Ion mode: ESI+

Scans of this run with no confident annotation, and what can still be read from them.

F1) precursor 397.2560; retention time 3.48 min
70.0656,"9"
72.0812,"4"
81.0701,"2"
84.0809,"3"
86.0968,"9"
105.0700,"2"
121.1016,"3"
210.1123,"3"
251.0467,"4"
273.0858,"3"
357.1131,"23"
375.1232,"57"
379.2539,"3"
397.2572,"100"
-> Low-mass fragments fit 121.1016 C9H13+, 86.0968 C5H12N+, 84.0809 C5H10N+, 72.0812 C4H10N+, 70.0656 C4H8N+. Often a marker: 86.0968 (leucine or isoleucine immonium), 70.0656 (proline immonium); isomers are possible. Formula: undetermined. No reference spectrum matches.

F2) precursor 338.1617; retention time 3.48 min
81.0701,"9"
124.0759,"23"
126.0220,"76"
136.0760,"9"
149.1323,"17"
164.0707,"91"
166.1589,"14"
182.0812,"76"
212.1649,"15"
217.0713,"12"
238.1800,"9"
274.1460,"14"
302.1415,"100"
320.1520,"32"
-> Precursor loses H2O to 320.1520, 2 H2O to 302.1415, CH2O2 + H2O to 274.1460. Candidate ion formulas, none certain: C14H28NO6S+ (score 0.76, explains 97%). Top candidate: [M+H]+ of C14H27NO6S. If C14H28NO6S+: peaks explained: 320.1520 C14H26NO5S+, 302.1415 C14H24NO4S+, 274.1460 C13H24NO3S+, 238.1800 C14H24NO2+, 217.0713 C9H13O6+, 212.1649 C12H22NO2+, 182.0812 C9H12NO3+, 166.1589 C11H20N+, 164.0707 C9H10NO2+, 149.1323 C11H17+, 136.0760 C8H10NO+, 126.0220 C2H8NO3S+, 124.0759 C7H10NO+, 81.0701 C6H9+. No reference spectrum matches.

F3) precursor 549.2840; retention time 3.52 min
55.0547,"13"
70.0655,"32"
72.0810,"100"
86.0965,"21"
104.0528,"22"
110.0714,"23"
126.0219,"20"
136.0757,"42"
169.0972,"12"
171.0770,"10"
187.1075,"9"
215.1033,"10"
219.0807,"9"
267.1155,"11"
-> Low-mass fragments fit 169.0972 C8H13N2O2+, 136.0757 C8H10NO+, 110.0714 C5H8N3+, 86.0965 C5H12N+, 72.0810 C4H10N+, 70.0655 C4H8N+, 55.0547 C4H7+. Often a marker: 136.0757 (tyrosine immonium), 110.0714 (histidine immonium), 86.0965 (leucine or isoleucine immonium); isomers are possible. Formula: undetermined. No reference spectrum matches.

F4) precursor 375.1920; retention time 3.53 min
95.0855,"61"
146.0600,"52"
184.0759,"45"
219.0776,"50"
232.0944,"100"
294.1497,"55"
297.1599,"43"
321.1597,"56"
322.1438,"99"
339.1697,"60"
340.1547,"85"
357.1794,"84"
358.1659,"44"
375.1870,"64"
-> Precursor loses NH3 to 358.1659, H2O + NH3 to 340.1547, 3 H2O to 321.1597. Low-mass fragments fit 95.0855 C7H11+. Formula: undetermined. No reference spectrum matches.

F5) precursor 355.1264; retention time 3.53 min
55.0548,"10" [C4H7+]
74.0719,"8"
81.0700,"10" [C6H9+]
83.0855,"26" [C6H11+]
84.0806,"9" [C5H10N+]
126.0914,"46" [C7H12NO+]
133.1011,"10" [C10H13+]
211.1113,"8" [C15H15O+ (loss of C2H5N2NaO4)]
229.1229,"56" [C15H17O2+ (loss of C2H3N2NaO3)]
230.1257,"9"
232.0954,"24" [C11H15NNaO3+ (loss of C6H5NO2)]
279.1105,"39" [C15H16N2NaO2+ (loss of C2H4O3)]
323.1005,"100" [C16H16N2NaO4+ (loss of CH4O)]
355.1222,"28"
-> Best ion formula, uncertain: C17H20N2NaO5+. This scan alone may not settle the call. Confidence 0.75.

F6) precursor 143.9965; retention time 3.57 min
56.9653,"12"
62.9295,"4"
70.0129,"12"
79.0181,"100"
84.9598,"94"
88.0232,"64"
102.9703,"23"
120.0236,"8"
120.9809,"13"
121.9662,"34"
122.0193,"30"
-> Likely inorganic or metal-containing ion. This scan alone may not settle the call. Confidence 0.77.

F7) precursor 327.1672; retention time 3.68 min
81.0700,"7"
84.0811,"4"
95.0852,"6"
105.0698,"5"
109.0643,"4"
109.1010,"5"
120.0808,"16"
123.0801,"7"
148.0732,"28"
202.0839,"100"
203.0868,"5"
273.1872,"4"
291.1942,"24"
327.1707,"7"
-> Low-mass fragments fit 120.0808 C8H10N+, 109.1010 C8H13+, 95.0852 C7H11+, 81.0700 C6H9+. Often a marker: 120.0808 (phenylalanine immonium); isomers are possible. Formula: undetermined. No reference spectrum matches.

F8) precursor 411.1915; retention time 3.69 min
89.1073,"4" [C4H13N2+]
145.0284,"23" [C9H5O2+]
147.0441,"36" [C9H7O2+ coumaroyl acylium]
177.0547,"100" [C10H9O3+ feruloyl acylium]
178.0583,"6"
218.1175,"6" [C13H16NO2+ from *CCCCNC(=O)C=Cc1ccc(O)cc1]
235.1443,"26" [C13H19N2O2+ from *NCCCCNC(=O)C=Cc1ccc(O)cc1]
265.1544,"22" [C14H21N2O3+ (loss of C9H6O2)]
-> [M+H]+ of C23H26N2O5, probably COc1cc(C=CC(=O)NCCCCNC(=O)C=Cc2ccc(O)cc2)ccc1O. Likely class: Cinnamic acids and derivatives. Confidence 0.72.
Possible structures for C23H26N2O5 [M+H]+ (probability): COc1cc(C=CC(=O)NCCCCNC(=O)C=Cc2ccc(O)cc2)ccc1O, p=0.72; Coumaroyl feruloylputrescine, COc1cc(C=CC(=O)N(CCCCN)C(=O)C=Cc2ccc(O)cc2)ccc1O, p=0.04; something else, p=0.24

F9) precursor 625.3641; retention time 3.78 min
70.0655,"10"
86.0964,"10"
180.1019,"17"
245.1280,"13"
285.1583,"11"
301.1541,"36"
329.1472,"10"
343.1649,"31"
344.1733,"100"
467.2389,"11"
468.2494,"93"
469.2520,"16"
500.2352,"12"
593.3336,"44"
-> Low-mass fragments fit 86.0964 C5H12N+, 70.0655 C4H8N+. Formula: undetermined. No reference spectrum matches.

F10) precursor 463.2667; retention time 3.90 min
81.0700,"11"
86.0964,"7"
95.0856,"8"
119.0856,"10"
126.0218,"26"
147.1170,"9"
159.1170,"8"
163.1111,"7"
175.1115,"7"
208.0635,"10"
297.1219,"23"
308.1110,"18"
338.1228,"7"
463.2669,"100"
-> Low-mass fragments fit 159.1170 C12H15+, 147.1170 C11H15+, 119.0856 C9H11+, 95.0856 C7H11+, 86.0964 C5H12N+, 81.0700 C6H9+. Often a marker: 86.0964 (leucine or isoleucine immonium); isomers are possible. Formula: undetermined. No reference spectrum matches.

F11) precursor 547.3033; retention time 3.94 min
81.0702,"10" [C6H9+]
86.0965,"14" [C5H12N+]
95.0859,"16" [C7H11+]
105.0702,"10" [C8H9+]
121.1017,"11" [C9H13+]
126.0222,"87" [C2H8NO3S+]
140.0684,"14"
180.1022,"40" [C10H14NO2+]
197.1333,"10" [C15H17+]
227.1419,"11"
387.2522,"100" [C24H35O4+ (loss of C2H12N2O4S)]
470.2006,"11"
494.2560,"13" [C26H40NO6S+ (loss of 2 H2O + NH3)]
512.2689,"67" [C26H42NO7S+ (loss of H2O + NH3)]
-> Best ion formula, uncertain: C26H47N2O8S+. Confidence 0.54.

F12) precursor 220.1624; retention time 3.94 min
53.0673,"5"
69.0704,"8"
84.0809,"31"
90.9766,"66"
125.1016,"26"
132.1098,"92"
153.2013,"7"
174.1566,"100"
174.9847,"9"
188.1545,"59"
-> Precursor loses CH2O2 to 174.1566. Formula: undetermined. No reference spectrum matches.

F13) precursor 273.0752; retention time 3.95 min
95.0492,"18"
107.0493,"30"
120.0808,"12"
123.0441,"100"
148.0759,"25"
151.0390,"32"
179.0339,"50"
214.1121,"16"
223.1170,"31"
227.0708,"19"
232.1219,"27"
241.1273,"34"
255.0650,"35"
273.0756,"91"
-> Precursor loses H2O to 255.0650, CH2O2 to 227.0708. Candidate ion formulas, none certain: C15H13O5+ (score 0.94, explains 56%). Top candidate: [M+H]+ of C15H12O5. If C15H13O5+: peaks explained: 255.0650 C15H11O4+, 227.0708 C14H11O3+, 179.0339 C9H7O4+, 151.0390 C8H7O3+, 123.0441 C7H7O2+, 107.0493 C7H7O+, 95.0492 C6H7O+. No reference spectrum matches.

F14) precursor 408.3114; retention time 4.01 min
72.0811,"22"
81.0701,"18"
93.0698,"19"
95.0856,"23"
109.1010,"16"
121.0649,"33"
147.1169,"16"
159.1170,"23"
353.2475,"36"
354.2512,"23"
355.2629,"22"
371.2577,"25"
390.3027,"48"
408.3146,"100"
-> Low-mass fragments fit 159.1170 C12H15+, 147.1169 C11H15+, 121.0649 C8H9O+, 109.1010 C8H13+, 95.0856 C7H11+, 93.0698 C7H9+, 81.0701 C6H9+, 72.0811 C4H10N+. Formula: undetermined. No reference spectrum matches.

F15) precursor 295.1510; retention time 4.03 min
67.0548,"4" [C5H7+]
71.0858,"5" [C5H11+]
81.0702,"4" [C6H9+]
93.0702,"12" [C7H9+]
95.0855,"5" [C7H11+]
99.0804,"4" [C6H11O+ (loss of C8H13NaO4)]
107.0858,"4" [C8H11+ (loss of C6H13NaO5)]
121.1014,"5" [C9H13+ (loss of C5H11NaO5)]
125.0968,"4" [C8H13O+ (loss of C6H11NaO4)]
133.1015,"3" [C10H13+ (loss of C4H11NaO5)]
254.1519,"3" [C14H22O4+•]
267.2074,"3"
277.2154,"12"
295.1512,"100" [C14H24NaO5+ (precursor)]
-> Best ion formula, uncertain: C14H24NaO5+. This ion alone may not settle the call. Confidence 0.72.

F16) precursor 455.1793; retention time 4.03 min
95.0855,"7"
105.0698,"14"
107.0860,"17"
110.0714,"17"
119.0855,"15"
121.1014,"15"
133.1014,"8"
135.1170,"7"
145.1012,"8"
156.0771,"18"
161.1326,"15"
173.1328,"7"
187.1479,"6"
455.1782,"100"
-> Low-mass fragments fit 173.1328 C13H17+, 161.1326 C12H17+, 145.1012 C11H13+, 135.1170 C10H15+, 133.1014 C10H13+, 121.1014 C9H13+, 119.0855 C9H11+, 110.0714 C5H8N3+, 107.0860 C8H11+, 105.0698 C8H9+, 95.0855 C7H11+. Often a marker: 110.0714 (histidine immonium); isomers are possible. Formula: undetermined. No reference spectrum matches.

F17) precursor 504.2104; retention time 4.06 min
95.0855,"9" [C7H11+]
162.1123,"37" [C7H16NO3+]
188.0685,"18" [C9H11NNaO2+]
202.0835,"42" [C10H13NNaO2+]
216.0633,"29" [C10H11NNaO3+]
243.1391,"9" [C16H19O2+]
307.2415,"16" [C23H31+ (loss of C3N3NaO6)]
311.1362,"22" [C16H20N2NaO3+ (loss of C10H11NO3)]
335.2375,"15" [C24H31O+ (loss of C2N3NaO5)]
337.1512,"30" [C18H22N2NaO3+ (loss of C8H9NO3)]
353.2479,"48"
371.2578,"51"
389.2691,"20"
504.2104,"100" [C26H31N3NaO6+ (precursor)]
-> Likely formula C26H31N3O6 ([M+Na]+, ion C26H31N3NaO6+). Likely class: Tetrapyrroles and derivatives. This ion alone may not settle the call. Confidence 0.73.

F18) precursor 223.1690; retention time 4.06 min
67.0546,"8" [C5H7+ (loss of C9H16O2)]
79.0545,"15" [C6H7+ (loss of C8H16O2)]
83.0491,"9" [C5H7O+ (loss of C9H16O)]
93.0700,"19" [C7H9+ (loss of C7H14O2)]
95.0854,"7" [C7H11+ (loss of C7H12O2)]
111.0437,"9" [C6H7O2+ (loss of C8H16)]
113.9640,"15"
141.9585,"9"
155.9750,"14"
159.9693,"17"
177.1643,"16" [C13H21+ (loss of CH2O2)]
177.9564,"10"
200.9724,"10"
223.1694,"100" [C14H23O2+ (precursor)]
-> Ion formula C14H23O2+; adduct and structure open. This scan alone may not settle the call. Confidence 0.95.

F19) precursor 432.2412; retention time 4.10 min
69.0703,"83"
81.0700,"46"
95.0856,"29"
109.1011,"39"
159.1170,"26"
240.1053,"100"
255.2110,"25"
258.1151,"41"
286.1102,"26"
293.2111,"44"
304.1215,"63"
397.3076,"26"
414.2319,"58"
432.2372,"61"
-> Precursor loses H2O to 414.2319. Candidate ion formulas, none certain: C21H38NO6S+ (score 0.89, explains 92%). Top candidate: [M+H]+ of C21H37NO6S. If C21H38NO6S+: fragments: 414.2319 C21H36NO5S+, 304.1215 C13H22NO5S+, 293.2111 C18H29O3+, 286.1102 C13H20NO4S+, 258.1151 C12H20NO3S+, 255.2110 C19H27+, 240.1053 C12H18NO2S+, 159.1170 C12H15+, 109.1011 C8H13+, 95.0856 C7H11+, 81.0700 C6H9+, 69.0703 C5H9+. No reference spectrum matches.

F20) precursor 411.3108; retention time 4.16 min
81.0702,"17" [C6H9+]
85.0649,"40" [C5H9O+]
93.0700,"18" [C7H9+]
95.0858,"20" [C7H11+]
107.0856,"16" [C8H11+]
133.1014,"22" [C10H13+]
145.1012,"16" [C11H13+]
147.1170,"20" [C11H15+]
253.1948,"33"
255.2106,"100"
271.2059,"17"
283.2415,"18" [C21H31+ (loss of C3H12O5)]
339.2687,"52" [C24H35O+ (loss of H8O4)]
357.2805,"42" [C24H37O2+ (loss of 3 H2O)]
-> Likely formula C24H42O5 ([M+H]+, ion C24H43O5+). Likely class: Steroids and steroid derivatives. Confidence 0.92.

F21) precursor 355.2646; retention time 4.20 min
81.0701,"40" [C6H9+]
93.0699,"15" [C7H9+]
105.0700,"27" [C8H9+]
107.0857,"30" [C8H11+]
109.1014,"15" [C8H13+]
119.0856,"15" [C9H11+]
135.1173,"24" [C10H15+]
145.1016,"13" [C11H13+]
147.1172,"24" [C11H15+]
159.1173,"38" [C12H15+ (loss of C12H20O2)]
259.1184,"36"
296.2588,"28"
305.0710,"26"
355.2641,"100" [C24H35O2+ (precursor)]
-> Best ion formula, uncertain: C24H35O2+. Confidence 0.76.

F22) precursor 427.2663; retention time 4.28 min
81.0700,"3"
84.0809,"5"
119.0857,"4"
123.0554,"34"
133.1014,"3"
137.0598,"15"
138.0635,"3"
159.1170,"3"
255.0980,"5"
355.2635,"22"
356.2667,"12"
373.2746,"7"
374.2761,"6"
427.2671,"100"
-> Low-mass fragments fit 159.1170 C12H15+, 133.1014 C10H13+, 123.0554 C6H7N2O+, 119.0857 C9H11+, 84.0809 C5H10N+, 81.0700 C6H9+. Often a marker: 84.0809 (lysine or pipecolate immonium); isomers are possible. Formula: undetermined. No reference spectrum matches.

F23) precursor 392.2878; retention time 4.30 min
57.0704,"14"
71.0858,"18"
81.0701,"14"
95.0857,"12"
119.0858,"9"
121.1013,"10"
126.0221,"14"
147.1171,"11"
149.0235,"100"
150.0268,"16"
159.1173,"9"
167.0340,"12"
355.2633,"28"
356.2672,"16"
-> Likely formula C24H38O4 ([M+H]+, ion C24H39O4+). The selected precursor is its M+1 isotope peak. Confidence 0.75.

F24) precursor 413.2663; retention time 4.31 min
81.0699,"10" [C6H9+]
83.0858,"4" [C6H11+]
93.0700,"9" [C7H9+]
95.0854,"6" [C7H11+]
107.0857,"5" [C8H11+]
109.1013,"10" [C8H13+]
119.0857,"4" [C9H11+]
135.1170,"5" [C10H15+]
145.1012,"4" [C11H13+]
148.0042,"12"
157.1015,"4" [C12H13+]
159.1170,"10" [C12H15+]
395.2955,"9"
413.2651,"100" [C24H38NaO4+ (precursor)]
-> Best ion formula, uncertain: C24H38NaO4+. Confidence 0.66.
Possible structures for C24H38O4 [M+Na]+ (probability): 3a,7k-chenodeoxy-cholic-acid, CC(CCC(=O)O)C1CCC2C3C(=O)CC4CC(O)CCC4(C)C3CCC12C, p=0.11; something else, p=0.89

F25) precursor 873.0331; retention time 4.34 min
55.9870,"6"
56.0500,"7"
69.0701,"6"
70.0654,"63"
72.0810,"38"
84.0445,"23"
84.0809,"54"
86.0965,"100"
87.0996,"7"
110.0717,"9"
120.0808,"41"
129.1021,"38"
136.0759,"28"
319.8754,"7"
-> Low-mass fragments fit 136.0759 C8H10NO+, 120.0808 C8H10N+, 86.0965 C5H12N+, 84.0809 C5H10N+, 84.0445 C4H6NO+, 72.0810 C4H10N+, 70.0654 C4H8N+, 69.0701 C5H9+, 56.0500 C3H6N+. Often a marker: 136.0759 (tyrosine immonium), 120.0808 (phenylalanine immonium), 86.0965 (leucine or isoleucine immonium); isomers are possible. Formula: undetermined. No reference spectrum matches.

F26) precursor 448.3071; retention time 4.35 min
74.0718,"3"
81.0701,"2" [C6H9+]
85.0285,"2" [C4H5O2+]
95.0857,"3" [C7H11+]
99.0807,"2" [C6H11O+]
107.0860,"2" [C8H11+]
121.1014,"2" [C9H13+]
131.0859,"1" [C10H11+]
133.1019,"2" [C10H13+]
147.1176,"2" [C11H15+]
159.1176,"2" [C12H15+]
253.1960,"2" [C19H25+ (loss of C7H17NO5)]
271.2066,"3" [C19H27O+ (loss of C7H15NO4)]
448.3085,"100" [C26H42NO5+ (precursor)]
-> Best ion formula, uncertain: C26H42NO5+. This scan alone may not settle the call. Confidence 0.90.

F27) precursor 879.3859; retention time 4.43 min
70.0655,"12" [C4H8N+]
72.0811,"18" [C4H10N+]
84.0810,"7" [C5H10N+]
86.0965,"17" [C5H12N+]
110.0712,"5" [C5H8N3+]
120.0812,"10" [C8H10N+]
129.1024,"7" [C6H13N2O+]
145.0283,"14" [C9H5O2+]
177.0547,"100" [C10H9O3+]
265.1545,"19" [C14H21N2O3+]
291.1339,"10" [C15H19N2O4+]
325.1061,"12"
351.0864,"17"
439.1871,"10" [C24H27N2O6+]
-> Best ion formula, uncertain: C48H55N4O12+. Confidence 0.77.

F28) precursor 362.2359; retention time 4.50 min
93.0699,"25" [C7H9+]
95.0856,"19" [C7H11+]
107.0853,"19" [C8H11+]
121.1012,"40" [C9H13+]
133.1011,"22" [C10H13+]
135.1172,"21" [C10H15+]
147.1167,"19" [C11H15+]
203.1795,"29" [C15H23+ (loss of C3H13NO4S)]
221.1907,"28" [C15H25O+ (loss of C3H11NO3S)]
249.1848,"100" [C16H25O2+ (loss of C2H11NO2S)]
257.1575,"39" [C14H25O2S+ (loss of C4H11NO2)]
285.2087,"41"
299.1675,"21" [C16H27O3S+ (loss of C2H9NO)]
345.2097,"53" [C18H33O4S+ (loss of NH3)]
-> Best ion formula, uncertain: C18H36NO4S+. Confidence 0.78.

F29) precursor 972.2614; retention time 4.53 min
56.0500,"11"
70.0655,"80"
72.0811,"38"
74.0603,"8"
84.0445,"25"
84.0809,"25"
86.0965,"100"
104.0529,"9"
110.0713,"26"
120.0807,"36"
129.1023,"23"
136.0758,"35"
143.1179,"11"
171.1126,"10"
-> Low-mass fragments fit 143.1179 C7H15N2O+, 136.0758 C8H10NO+, 129.1023 C6H13N2O+, 120.0807 C8H10N+, 110.0713 C5H8N3+, 86.0965 C5H12N+, 84.0809 C5H10N+, 84.0445 C4H6NO+, 74.0603 C3H8NO+, 72.0811 C4H10N+, 70.0655 C4H8N+, 56.0500 C3H6N+. Often a marker: 136.0758 (tyrosine immonium), 120.0807 (phenylalanine immonium), 110.0713 (histidine immonium); isomers are possible. Formula: undetermined. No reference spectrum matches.
